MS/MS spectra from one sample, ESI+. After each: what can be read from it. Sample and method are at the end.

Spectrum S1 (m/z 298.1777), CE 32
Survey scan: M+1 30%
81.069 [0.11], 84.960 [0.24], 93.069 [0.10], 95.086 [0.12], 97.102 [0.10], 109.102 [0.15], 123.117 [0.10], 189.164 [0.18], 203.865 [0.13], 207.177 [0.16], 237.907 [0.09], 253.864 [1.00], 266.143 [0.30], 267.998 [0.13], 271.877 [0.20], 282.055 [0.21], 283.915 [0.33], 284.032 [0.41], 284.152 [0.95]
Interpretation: Fragments with one fitting formula: 123.117 C9H15+, 109.102 C8H13+, 95.086 C7H11+, 93.069 C7H9+, 81.069 C6H9+. Formula: undetermined. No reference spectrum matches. Elutes at 716 s.

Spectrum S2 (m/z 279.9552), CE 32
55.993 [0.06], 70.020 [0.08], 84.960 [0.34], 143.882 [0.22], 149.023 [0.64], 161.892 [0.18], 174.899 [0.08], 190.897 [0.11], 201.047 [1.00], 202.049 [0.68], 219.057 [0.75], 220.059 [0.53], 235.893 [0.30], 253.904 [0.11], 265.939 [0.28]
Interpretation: Reads as inorganic or metal-containing ion. This scan alone may not settle the call. Elutes at 716 s.

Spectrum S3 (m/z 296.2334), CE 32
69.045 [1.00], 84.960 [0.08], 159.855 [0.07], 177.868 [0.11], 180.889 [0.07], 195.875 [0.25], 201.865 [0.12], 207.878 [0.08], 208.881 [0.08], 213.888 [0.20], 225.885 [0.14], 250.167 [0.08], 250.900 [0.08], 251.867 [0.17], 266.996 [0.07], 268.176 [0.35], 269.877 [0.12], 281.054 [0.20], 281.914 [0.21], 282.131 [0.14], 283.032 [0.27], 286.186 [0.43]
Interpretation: Fragments with one fitting formula: 69.045 C3H5N2+. Formula: undetermined. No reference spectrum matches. The spectrum may be mixed. Elutes at 714 s.

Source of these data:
Organism: Homo sapiens
Acquired on: Thermo Q Exactive HF-X Orbitrap
Preparation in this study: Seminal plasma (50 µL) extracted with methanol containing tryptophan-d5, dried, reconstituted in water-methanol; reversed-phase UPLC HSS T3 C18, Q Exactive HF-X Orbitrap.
Birth outcome: Not-live birth
Material: seminal plasma
Clinical group: low semen quality
Sample: seminal quality: LSQ
Data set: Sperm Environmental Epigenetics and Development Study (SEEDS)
